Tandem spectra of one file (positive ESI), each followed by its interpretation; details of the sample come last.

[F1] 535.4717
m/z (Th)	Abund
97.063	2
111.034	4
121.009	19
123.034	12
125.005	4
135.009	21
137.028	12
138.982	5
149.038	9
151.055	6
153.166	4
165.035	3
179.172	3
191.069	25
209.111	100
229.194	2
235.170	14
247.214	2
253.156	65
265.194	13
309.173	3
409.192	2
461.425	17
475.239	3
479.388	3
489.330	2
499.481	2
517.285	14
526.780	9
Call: Best ion formula, uncertain: C34H63O4+. A better scan would help confirm this. Some main peaks are unassigned, so the spectrum may be mixed. RT 824 s.

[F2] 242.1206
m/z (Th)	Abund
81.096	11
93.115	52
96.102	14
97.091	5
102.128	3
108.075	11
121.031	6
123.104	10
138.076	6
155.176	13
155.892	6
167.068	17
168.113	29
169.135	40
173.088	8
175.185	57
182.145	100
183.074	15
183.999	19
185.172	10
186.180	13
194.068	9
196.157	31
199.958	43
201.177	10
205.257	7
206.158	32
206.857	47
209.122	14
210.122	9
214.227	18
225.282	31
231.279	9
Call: Best ion formula, uncertain: C12H20NO2S+. A better scan would help confirm this. Some main peaks are unassigned, so the spectrum may be mixed. RT 826 s.

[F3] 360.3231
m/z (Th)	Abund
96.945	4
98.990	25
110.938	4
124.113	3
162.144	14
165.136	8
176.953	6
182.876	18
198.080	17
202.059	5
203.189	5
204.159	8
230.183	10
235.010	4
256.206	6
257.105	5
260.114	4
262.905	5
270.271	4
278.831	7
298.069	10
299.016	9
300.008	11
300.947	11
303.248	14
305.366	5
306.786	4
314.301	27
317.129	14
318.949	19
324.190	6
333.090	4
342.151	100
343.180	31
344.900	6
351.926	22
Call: Composition C22H43NNaO+; not identified further. This ion alone may not settle the call. RT 828 s.

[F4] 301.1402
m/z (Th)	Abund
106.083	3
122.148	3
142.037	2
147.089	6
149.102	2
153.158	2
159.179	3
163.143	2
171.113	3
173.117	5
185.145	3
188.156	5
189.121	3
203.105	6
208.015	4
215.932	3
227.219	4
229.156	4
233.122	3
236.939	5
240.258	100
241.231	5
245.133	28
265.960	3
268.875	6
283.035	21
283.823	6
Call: Best ion formula, uncertain: C16H22NaO4+. A better scan would help confirm this. Some main peaks are unassigned, so the spectrum may be mixed. RT 828 s.

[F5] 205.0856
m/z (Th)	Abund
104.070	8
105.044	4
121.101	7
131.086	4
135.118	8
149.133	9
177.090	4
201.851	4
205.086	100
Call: Composition C12H13O3+; not identified further. A better scan would help confirm this. RT 828 s.

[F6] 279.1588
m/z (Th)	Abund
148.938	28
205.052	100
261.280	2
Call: Best ion formula, uncertain: C16H23O4+. Some main peaks are unassigned, so the spectrum may be mixed. RT 839 s.

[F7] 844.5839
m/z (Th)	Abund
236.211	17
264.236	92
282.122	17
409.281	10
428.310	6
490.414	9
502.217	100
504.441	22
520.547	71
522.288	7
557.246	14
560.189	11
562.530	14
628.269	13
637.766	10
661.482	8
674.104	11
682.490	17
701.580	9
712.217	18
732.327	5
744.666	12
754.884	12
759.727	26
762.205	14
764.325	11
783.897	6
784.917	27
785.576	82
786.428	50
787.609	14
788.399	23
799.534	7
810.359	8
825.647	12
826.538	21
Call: Best ion formula, uncertain: C49H83NO8P+. A better scan would help confirm this. Some main peaks are unassigned, so the spectrum may be mixed. RT 845 s.

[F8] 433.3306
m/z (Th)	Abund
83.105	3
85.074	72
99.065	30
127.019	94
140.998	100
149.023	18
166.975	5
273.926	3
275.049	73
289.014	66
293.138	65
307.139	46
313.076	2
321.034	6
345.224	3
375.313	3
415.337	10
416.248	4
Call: Best ion formula, uncertain: C27H45O4+. A better scan would help confirm this. Some main peaks are unassigned, so the spectrum may be mixed. RT 847 s.

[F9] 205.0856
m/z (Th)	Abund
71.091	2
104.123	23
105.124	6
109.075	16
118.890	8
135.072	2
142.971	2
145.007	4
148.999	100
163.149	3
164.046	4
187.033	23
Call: Best ion formula, uncertain: C12H13O3+. A better scan would help confirm this. Some main peaks are unassigned, so the spectrum may be mixed. RT 849 s.

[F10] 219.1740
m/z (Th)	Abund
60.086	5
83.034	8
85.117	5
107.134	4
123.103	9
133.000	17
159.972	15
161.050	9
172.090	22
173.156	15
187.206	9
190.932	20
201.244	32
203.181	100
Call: Composition C15H23O+; not identified further. A better scan would help confirm this. Some main peaks are unassigned, so the spectrum may be mixed. RT 852 s.

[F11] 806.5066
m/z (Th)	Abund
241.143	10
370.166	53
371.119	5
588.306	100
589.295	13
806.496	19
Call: Ion C48H69N3NaO6+, likely [M+Na]+ of C48H69N3O6; structure open. A better scan would help confirm this. RT 852 s.
Peak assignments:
  370.166 C21H24NO5+
  241.143 C13H21O4+
Structure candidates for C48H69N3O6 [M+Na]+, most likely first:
  Irganox 3114, CC(C)(C)c1cc(Cn2c(=O)n(Cc3cc(C(C)(C)C)c(O)c(C(C)(C)C)c3)c(=O)n(Cc3cc(C(C)(C)C)c(O)c(C(C)(C)C)c3)c2=O)cc(C(C)(C)C)c1O (0.30)
  something else (0.70)

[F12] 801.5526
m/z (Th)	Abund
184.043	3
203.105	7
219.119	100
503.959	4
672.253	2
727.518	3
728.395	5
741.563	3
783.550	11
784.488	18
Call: Best ion formula, uncertain: C48H73N4O6+. This ion alone may not settle the call. RT 861 s.

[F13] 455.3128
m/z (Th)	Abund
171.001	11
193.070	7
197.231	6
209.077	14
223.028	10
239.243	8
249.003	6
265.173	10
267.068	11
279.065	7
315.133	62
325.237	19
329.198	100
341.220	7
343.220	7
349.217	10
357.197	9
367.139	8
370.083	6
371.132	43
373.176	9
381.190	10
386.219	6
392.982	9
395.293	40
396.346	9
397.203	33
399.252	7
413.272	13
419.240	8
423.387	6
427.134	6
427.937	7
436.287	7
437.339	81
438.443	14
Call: Best ion formula, uncertain: C27H44NaO4+. This ion alone may not settle the call. RT 864 s.

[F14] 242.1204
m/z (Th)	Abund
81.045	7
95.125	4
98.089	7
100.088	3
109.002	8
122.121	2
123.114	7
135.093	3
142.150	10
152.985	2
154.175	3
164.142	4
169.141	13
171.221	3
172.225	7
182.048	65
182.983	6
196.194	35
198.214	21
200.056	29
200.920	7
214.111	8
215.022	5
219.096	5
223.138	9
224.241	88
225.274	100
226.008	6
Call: Best ion formula, uncertain: C12H20NO2S+. A better scan would help confirm this. Some main peaks are unassigned, so the spectrum may be mixed. RT 870 s.

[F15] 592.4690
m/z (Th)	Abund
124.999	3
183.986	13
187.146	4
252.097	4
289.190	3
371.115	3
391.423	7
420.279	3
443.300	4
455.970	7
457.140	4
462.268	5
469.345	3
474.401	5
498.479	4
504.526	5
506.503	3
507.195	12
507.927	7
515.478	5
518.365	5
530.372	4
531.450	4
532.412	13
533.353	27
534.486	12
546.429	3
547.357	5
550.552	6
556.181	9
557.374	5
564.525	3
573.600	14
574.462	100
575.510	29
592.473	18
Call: Likely the lipid LPC O-24:1 (C32H66NO6P, [M+H]+). A better scan would help confirm this. RT 874 s.
Peak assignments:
  592.473 precursor
  574.462 C32H65NO5P+ loss of H2O
  532.412 C29H59NO5P+ loss of C3H8O

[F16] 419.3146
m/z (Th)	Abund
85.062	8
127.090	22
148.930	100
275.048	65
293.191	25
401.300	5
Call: Best ion formula, uncertain: C26H43O4+. Some main peaks are unassigned, so the spectrum may be mixed. RT 875 s.

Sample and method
Instrument: LTQ Velos ETD
Sample: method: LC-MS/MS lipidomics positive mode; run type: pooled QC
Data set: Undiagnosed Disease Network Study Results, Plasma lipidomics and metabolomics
